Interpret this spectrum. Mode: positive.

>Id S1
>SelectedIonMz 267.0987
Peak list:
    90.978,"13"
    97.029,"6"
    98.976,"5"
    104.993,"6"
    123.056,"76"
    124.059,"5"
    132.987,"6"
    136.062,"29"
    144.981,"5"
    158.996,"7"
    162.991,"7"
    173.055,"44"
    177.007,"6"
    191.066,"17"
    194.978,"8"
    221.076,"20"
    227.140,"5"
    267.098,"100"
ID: By mass alone: 136.062 C5H6N5+, 123.056 C6H7N2O+, 97.029 C5H5O2+. Observed at 84 s.

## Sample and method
Organism or sample type: Fusarium fujikuroi
Mass spectrometer: Q Exactive
Treatment: unconditioned medium control
Medium: low-nitrogen ICI medium (6 mM NH4NO3)
Material: culture extract
Data set: Fusarium
MassIVE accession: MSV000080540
